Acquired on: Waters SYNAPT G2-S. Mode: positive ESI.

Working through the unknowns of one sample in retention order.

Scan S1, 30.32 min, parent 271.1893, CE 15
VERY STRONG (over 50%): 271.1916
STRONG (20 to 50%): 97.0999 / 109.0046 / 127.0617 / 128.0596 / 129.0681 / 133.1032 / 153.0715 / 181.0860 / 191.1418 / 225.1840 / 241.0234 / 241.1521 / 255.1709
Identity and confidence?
Best ion formula, uncertain: C15H27O4+. Much of the strong signal is not assigned to this ion.

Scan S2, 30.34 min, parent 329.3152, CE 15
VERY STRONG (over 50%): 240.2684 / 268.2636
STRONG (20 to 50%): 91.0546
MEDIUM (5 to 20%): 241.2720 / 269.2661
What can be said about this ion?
Best ion formula, uncertain: C19H41N2O2+. (p = 0.62).
Peaks: m/z 268.2636 C17H34NO+ (loss of C2H7NO); m/z 240.2684 C16H34N+ (loss of C3H7NO2); m/z 91.0546 C7H7+
Structure candidates for C19H40N2O2 [M+H]+, most likely first: N,N-dimethyl-3-(tetradecanoylamino)propan-1-amine oxide, CCCCCCCCCCCCCC(=O)NCCC[N+](C)(C)[O-]: 0.48; none of these: 0.52

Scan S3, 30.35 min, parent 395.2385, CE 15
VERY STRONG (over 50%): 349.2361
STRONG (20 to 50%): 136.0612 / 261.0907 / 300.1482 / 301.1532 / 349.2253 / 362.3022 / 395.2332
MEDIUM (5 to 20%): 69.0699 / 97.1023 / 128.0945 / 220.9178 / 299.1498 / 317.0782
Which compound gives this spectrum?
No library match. No confident formula. By mass alone: 97.1023 C7H13+, 69.0699 C5H9+.

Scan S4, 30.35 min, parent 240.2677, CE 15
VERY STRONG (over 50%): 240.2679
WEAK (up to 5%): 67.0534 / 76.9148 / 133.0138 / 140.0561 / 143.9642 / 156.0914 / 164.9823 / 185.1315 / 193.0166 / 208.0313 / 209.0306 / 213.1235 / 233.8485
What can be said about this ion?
Best ion formula, uncertain: C16H34N+. May be an in-source fragment.

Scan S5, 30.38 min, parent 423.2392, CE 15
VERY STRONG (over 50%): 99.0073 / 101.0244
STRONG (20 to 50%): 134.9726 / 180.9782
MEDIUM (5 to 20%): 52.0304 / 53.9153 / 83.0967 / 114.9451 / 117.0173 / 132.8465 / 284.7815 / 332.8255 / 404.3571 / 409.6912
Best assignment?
The ion is C20H39O7S+. This scan alone may not settle the call. Much of the strong signal is not assigned to this ion.

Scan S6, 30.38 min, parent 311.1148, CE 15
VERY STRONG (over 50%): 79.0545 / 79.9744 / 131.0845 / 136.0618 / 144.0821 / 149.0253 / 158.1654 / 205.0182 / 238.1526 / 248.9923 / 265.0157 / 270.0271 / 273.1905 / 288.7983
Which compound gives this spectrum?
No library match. No confident formula. By mass alone: 158.1654 C8H20N3+, 79.0545 C6H7+.

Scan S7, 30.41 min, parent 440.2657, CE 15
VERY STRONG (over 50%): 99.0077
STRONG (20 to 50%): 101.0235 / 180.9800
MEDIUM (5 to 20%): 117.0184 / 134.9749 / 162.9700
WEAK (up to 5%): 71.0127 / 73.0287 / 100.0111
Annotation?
Best ion formula, uncertain: C20H42NO7S+. This ion alone may not settle the call. (p = 0.87).
Peaks: m/z 180.9800 C4H5O6S+; m/z 162.9700 C4H3O5S+; m/z 134.9749 C3H3O4S+; m/z 117.0184 C4H5O4+; m/z 101.0235 C4H5O3+; m/z 99.0077 C4H3O3+

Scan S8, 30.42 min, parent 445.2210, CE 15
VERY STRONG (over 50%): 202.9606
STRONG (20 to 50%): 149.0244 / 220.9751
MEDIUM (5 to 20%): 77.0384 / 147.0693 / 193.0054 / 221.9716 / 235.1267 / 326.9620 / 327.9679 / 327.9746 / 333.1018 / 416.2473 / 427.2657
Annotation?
Tentatively Docusate, CCCCC(CC)COC(=O)CC(C(=O)OCC(CC)CCCC)S(=O)(=O)O or a related isomer (C20H38O7S, [M+Na]+). Likely class: Fatty Acyls. This ion alone may not settle the call. (p = 0.53).
Peaks: m/z 235.1267 C12H20NaO3+; m/z 202.9606 C4H4NaO6S+; m/z 77.0384 C6H5+

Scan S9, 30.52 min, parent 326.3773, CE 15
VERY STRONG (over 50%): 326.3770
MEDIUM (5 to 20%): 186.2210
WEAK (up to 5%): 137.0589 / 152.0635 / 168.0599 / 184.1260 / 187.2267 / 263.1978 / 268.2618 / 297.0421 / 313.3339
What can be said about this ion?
Tentatively Didecyl-dimethylammonium, CCCCCCCCCC[N+](C)(C)CCCCCCCCCC or a related isomer (C22H48N, [M]+). This scan alone may not settle the call. (p = 0.62).
Peaks: m/z 326.3770 C22H48N+ (precursor); m/z 186.2210 C12H28N+
Structure candidates for C22H48N [M]+, most likely first: Didecyl-dimethylammonium, CCCCCCCCCC[N+](C)(C)CCCCCCCCCC: 0.39; none of these: 0.61

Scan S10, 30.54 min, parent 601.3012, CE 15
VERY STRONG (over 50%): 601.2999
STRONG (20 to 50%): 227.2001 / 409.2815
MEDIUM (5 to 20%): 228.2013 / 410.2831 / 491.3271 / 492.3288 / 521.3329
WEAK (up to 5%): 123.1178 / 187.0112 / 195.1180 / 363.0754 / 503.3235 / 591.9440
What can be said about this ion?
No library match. No confident formula. Precursor loses HPO3 to 521.3329. By mass alone: 123.1178 C9H15+.

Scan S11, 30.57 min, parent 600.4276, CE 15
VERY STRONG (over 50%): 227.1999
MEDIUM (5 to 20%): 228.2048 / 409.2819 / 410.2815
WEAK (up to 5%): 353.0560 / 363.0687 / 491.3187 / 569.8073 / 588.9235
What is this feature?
Likely formula C29H58O11 ([M+NH4]+, ion C29H62NO11+). This scan alone may not settle the call. (p = 0.91).
Peaks: m/z 409.2819 C20H41O8+; m/z 227.1999 C14H27O2+
Structure candidates for C29H58O11 [M+NH4]+, most likely first: CCCCCCCCCCCC(=O)OCCOCCOCCOCCOCC(O)COCCOCCOCCO (in silico): 0.04; CCCCCCCCCCCC(=O)OCCOCC(O)COCCOCCOCCOCCOCCOCCO (in silico): 0.04; CCCCCCCCCCCC(=O)OCCOCCOCCOCCOCCOCCOCCOCC(O)CO (in silico): 0.03; none of these: 0.89

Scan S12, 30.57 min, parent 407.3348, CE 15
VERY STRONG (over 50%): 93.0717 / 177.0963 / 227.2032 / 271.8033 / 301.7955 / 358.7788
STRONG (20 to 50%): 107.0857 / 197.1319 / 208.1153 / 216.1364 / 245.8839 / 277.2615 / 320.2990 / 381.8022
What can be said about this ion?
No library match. No confident formula. By mass alone: 107.0857 C8H11+.

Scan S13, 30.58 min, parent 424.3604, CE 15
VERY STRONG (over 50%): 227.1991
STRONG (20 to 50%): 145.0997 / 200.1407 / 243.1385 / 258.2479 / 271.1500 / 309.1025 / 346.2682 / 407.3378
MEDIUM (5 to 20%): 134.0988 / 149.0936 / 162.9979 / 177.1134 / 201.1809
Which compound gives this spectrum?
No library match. No confident formula.

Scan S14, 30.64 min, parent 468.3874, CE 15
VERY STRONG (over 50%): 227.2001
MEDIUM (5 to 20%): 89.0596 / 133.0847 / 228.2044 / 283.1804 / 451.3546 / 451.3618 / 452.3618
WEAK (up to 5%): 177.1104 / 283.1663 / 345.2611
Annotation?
Best ion formula, uncertain: C24H54NO7+. The call may need more than this one scan. (p = 0.76).
Peaks: m/z 451.3618 C24H51O7+ (loss of NH3); m/z 227.2001 C14H27O2+
Structure candidates for C24H50O7 [M+NH4]+, most likely first: CCCCCCCCCCOCC(C)OCC(C)OCCOCCOCCOCCO (in silico): 0.11; none of these: 0.89

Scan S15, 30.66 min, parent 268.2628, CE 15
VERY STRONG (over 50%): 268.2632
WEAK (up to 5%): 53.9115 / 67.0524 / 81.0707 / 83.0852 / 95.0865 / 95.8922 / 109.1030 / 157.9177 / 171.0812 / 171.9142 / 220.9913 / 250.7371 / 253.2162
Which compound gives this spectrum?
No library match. No confident formula. By mass alone: 95.0865 C7H11+, 83.0852 C6H11+, 81.0707 C6H9+.

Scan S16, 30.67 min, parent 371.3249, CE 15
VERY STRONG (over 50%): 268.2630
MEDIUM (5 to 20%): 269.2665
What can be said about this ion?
Best ion formula, uncertain: C21H43N2O3+. (p = 0.77).
Peaks: m/z 268.2630 C17H34NO+

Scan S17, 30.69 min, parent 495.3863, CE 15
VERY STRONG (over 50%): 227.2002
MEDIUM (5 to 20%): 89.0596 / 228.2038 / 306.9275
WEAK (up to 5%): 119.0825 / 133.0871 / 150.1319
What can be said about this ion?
Best ion formula, uncertain: C26H55O8+. This ion alone may not settle the call. (p = 0.85).
Peaks: m/z 227.2002 C14H27O2+; m/z 133.0871 C6H13O3+; m/z 89.0596 C4H9O2+

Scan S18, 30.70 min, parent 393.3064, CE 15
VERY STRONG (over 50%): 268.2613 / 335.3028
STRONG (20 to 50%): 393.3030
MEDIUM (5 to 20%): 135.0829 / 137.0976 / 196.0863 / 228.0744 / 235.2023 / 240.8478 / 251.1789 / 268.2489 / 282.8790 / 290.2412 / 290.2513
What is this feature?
[M+Na]+ of C21H42N2O3; probably Myristamidopropyl betaine, CCCCCCCCCCCCCC(=O)NCCC[N+](C)(C)CC(=O)[O-] or a near isomer. This ion alone may not settle the call. (p = 0.70).
Peaks: m/z 393.3030 C21H42N2NaO3+ (precursor); m/z 290.2412 C17H33NNaO+; m/z 268.2613 C17H34NO+

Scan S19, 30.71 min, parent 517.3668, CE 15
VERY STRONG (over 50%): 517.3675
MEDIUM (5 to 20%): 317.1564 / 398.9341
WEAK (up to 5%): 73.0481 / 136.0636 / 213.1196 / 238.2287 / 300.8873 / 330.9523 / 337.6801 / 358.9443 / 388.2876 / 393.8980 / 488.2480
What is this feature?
Best ion formula, uncertain: C26H54NaO8+. This ion alone may not settle the call. The spectrum may be mixed.

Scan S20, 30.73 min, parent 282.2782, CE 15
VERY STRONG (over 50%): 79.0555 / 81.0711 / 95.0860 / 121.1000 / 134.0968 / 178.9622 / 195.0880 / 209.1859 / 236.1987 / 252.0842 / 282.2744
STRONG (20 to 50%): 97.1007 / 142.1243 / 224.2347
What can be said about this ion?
Best ion formula, uncertain: C18H36NO+. The call may need more than this one scan. Much of the strong signal is not assigned to this ion.

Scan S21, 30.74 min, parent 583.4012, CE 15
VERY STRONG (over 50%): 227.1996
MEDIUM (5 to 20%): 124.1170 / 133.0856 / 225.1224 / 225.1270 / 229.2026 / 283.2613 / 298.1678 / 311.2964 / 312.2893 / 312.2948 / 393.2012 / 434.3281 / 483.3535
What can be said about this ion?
Best ion formula, uncertain: C29H59O11+. This ion alone may not settle the call. (p = 0.89).
Peaks: m/z 483.3535 C24H51O9+; m/z 311.2964 C20H39O2+; m/z 283.2613 C18H35O2+; m/z 227.1996 C14H27O2+; m/z 225.1270 C16H17O+; m/z 133.0856 C6H13O3+

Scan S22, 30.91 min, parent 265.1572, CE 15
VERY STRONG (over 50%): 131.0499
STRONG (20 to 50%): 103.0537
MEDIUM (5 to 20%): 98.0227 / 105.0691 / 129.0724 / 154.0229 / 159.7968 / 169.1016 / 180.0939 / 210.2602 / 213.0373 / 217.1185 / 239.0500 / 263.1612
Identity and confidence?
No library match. Candidate ion formulas, none certain: C19H21O+ 0.89; C14H21N2O3+ 0.11. Assuming C19H21O+: fragments: 169.1016 C13H13+, 131.0499 C9H7O+, 105.0691 C8H9+, 103.0537 C8H7+.

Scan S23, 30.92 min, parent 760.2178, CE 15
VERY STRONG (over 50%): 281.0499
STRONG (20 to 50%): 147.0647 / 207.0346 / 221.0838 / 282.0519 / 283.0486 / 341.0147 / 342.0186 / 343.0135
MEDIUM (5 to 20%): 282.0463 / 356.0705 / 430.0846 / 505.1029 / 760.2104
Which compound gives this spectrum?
Reads as siloxane background ion. (p = 0.95)

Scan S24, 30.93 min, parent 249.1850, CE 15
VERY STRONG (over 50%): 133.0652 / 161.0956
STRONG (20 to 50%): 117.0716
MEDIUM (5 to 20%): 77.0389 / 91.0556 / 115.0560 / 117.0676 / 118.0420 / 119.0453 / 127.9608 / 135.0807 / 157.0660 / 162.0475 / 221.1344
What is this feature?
Best ion formula, uncertain: C16H25O2+. (p = 0.59).
Peaks: m/z 161.0956 C11H13O+ (loss of C5H12O); m/z 135.0807 C9H11O+; m/z 133.0652 C9H9O+; m/z 117.0676 C9H9+; m/z 91.0556 C7H7+; m/z 77.0389 C6H5+

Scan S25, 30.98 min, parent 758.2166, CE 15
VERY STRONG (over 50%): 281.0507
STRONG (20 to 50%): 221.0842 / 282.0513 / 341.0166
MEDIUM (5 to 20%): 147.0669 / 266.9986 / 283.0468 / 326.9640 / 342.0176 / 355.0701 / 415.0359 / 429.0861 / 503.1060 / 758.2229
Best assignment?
Reads as siloxane background ion. (p = 0.95)

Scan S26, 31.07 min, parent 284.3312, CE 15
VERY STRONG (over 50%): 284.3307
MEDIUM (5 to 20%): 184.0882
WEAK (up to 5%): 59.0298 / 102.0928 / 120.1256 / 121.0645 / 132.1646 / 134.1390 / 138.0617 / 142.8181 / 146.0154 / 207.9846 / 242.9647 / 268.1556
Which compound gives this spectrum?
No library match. No confident formula.

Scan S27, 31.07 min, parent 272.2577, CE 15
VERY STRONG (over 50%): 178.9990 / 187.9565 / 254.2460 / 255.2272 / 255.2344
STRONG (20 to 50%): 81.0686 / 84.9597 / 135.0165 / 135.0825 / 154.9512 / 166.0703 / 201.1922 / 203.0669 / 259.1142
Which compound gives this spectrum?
Best ion formula, uncertain: C16H34NO2+. Much of the strong signal is not assigned to this ion.

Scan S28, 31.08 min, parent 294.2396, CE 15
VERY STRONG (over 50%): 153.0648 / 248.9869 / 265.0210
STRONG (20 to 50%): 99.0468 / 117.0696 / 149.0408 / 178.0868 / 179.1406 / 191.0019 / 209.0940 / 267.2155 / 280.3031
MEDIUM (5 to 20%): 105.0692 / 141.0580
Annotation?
Best ion formula, uncertain: C16H33NNaO2+. This ion alone may not settle the call. Much of the strong signal is not assigned to this ion.

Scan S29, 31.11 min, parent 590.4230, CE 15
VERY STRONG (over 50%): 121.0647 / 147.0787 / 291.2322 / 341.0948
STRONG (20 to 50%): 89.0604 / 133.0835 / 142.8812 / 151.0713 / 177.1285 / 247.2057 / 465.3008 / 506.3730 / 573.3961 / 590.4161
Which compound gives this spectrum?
Best ion formula, uncertain: C31H60NO9+. (p = 0.57).
Peaks: m/z 573.3961 C31H57O9+ (loss of NH3); m/z 465.3008 C23H45O9+; m/z 291.2322 C19H31O2+; m/z 247.2057 C17H27O+; m/z 177.1285 C12H17O+; m/z 147.0787 C10H11O+; m/z 121.0647 C8H9O+
